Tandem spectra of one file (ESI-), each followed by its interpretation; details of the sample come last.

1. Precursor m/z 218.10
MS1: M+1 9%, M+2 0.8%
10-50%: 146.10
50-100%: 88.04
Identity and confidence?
Ion formula probably C9H16NO5-. This scan alone may not settle the call. Retention time: 908 s. CE 35.
Chance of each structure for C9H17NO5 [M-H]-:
  pantothenic acid, CC(C)(CO)C(O)C(=O)NCCC(=O)O (21%)
  not listed (79%)

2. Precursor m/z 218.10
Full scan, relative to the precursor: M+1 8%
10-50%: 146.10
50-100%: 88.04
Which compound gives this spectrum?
Ion formula probably C9H16NO5-. This scan alone may not settle the call. Retention time: 900 s. CE 35.

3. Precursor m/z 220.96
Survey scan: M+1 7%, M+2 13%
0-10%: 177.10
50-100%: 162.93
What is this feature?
Ion formula probably C8H5Cl2O3-. What was isolated is the M+2 isotope of that ion. Retention time: 898 s. CE 35.

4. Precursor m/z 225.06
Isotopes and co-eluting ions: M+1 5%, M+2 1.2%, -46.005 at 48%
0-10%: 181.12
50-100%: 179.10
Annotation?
Ion formula probably C7H13O8-. Another ion of the same compound would help confirm this. Retention time: 910 s. CE 35.

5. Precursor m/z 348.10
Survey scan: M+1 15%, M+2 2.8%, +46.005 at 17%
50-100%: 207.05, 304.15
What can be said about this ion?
Likely Ampicillin, CC1(C)SC2C(NC(=O)C(N)c3ccccc3)C(=O)N2C1C(=O)O or a close isomer (C16H19N3O4S, [M-H]-). This scan alone may not settle the call. Retention time: 918 s. CE 35.
Chance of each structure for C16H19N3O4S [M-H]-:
  Ampicillin, CC1(C)SC2C(NC(=O)C(N)c3ccccc3)C(=O)N2C1C(=O)O (16%)
  not listed (84%)

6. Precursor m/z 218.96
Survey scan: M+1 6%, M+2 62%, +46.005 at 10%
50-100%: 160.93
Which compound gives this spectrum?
The ion is C8H5Cl2O3-. This scan alone may not settle the call. Retention time: 915 s. CE 35.

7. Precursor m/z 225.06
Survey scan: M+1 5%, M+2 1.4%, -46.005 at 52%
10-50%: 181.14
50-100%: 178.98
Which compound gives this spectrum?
Ion formula probably C7H13O8-. Another ion of the same compound would help confirm this. Retention time: 902 s. CE 35.

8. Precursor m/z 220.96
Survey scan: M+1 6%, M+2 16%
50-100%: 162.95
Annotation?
The ion is C8H5Cl2O3-. What was isolated is the M+2 isotope of that ion. Retention time: 912 s. CE 35.

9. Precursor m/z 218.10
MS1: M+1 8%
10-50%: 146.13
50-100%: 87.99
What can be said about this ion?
Ion formula probably C9H16NO5-. This scan alone may not settle the call. Retention time: 912 s. CE 35.

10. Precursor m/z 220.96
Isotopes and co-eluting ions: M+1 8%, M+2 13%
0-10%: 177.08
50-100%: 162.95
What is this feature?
The ion is C8H5Cl2O3-. What was isolated is the M+2 isotope of that ion. Retention time: 916 s. CE 35.

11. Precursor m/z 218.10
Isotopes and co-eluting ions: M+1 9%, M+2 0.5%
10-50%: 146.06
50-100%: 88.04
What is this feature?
Ion formula probably C9H16NO5-. This scan alone may not settle the call. Retention time: 904 s. CE 35.
Chance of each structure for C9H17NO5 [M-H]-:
  pantothenic acid, CC(C)(CO)C(O)C(=O)NCCC(=O)O (21%)
  not listed (79%)

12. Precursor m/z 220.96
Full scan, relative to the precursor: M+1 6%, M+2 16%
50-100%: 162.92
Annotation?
Ion formula probably C8H5Cl2O3-. What was isolated is the M+2 isotope of that ion. Retention time: 910 s. CE 35.

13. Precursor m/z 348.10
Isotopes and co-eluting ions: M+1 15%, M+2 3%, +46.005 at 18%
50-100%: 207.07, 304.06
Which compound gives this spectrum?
Ion formula probably C16H18N3O4S-. This scan alone may not settle the call. Retention time: 920 s. CE 35.

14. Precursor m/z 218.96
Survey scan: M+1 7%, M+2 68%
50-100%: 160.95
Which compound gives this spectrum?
Ion formula probably C8H5Cl2O3-. Retention time: 918 s. CE 35.

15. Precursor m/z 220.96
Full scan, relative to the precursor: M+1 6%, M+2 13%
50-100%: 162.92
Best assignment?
Ion formula probably C8H5Cl2O3-. What was isolated is the M+2 isotope of that ion. Retention time: 917 s. CE 35.

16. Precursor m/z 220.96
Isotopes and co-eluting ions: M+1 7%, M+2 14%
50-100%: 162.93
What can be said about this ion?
Ion formula probably C8H5Cl2O3-. What was isolated is the M+2 isotope of that ion. Retention time: 902 s. CE 35.

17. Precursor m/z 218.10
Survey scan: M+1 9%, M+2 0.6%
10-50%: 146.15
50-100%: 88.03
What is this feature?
Ion formula probably C9H16NO5-. This scan alone may not settle the call. Retention time: 909 s. CE 35.
Chance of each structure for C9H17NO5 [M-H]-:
  pantothenic acid, CC(C)(CO)C(O)C(=O)NCCC(=O)O (21%)
  not listed (79%)

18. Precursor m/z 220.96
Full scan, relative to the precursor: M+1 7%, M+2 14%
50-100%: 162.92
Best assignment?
Ion formula probably C8H5Cl2O3-. What was isolated is the M+2 isotope of that ion. Retention time: 914 s. CE 35.

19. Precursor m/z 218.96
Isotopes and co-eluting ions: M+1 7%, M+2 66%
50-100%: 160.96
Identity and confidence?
The ion is C8H5Cl2O3-. This scan alone may not settle the call. Retention time: 917 s. CE 35.

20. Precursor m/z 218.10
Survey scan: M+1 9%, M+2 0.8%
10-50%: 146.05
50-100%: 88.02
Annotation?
Ion formula probably C9H16NO5-. This scan alone may not settle the call. Retention time: 906 s. CE 35.

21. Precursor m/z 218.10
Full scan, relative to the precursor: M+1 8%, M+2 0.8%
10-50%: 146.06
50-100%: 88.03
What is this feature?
Ion formula probably C9H16NO5-. This scan alone may not settle the call. Retention time: 903 s. CE 35.

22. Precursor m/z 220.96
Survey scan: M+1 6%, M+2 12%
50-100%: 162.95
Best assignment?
The ion is C8H5Cl2O3-. What was isolated is the M+2 isotope of that ion. Retention time: 919 s. CE 35.

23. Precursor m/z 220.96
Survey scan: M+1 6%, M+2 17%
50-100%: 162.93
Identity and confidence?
Ion formula probably C8H5Cl2O3-. What was isolated is the M+2 isotope of that ion. Retention time: 900 s. CE 35.

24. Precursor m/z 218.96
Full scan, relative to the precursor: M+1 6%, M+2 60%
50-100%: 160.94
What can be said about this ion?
Ion formula probably C8H5Cl2O3-. Retention time: 920 s. CE 35.

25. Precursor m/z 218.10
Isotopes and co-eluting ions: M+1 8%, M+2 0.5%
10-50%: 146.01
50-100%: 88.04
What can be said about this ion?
Ion formula probably C9H16NO5-. This scan alone may not settle the call. Retention time: 901 s. CE 35.

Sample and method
Listed for the study as a whole: Jatropha curcas, blank sample
MS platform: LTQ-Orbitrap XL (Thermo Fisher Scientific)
Sample metadata: dev stage: stage 4; organism: Jatropha curcas; isolate: KDRI2022_SE15_JC0004
Title: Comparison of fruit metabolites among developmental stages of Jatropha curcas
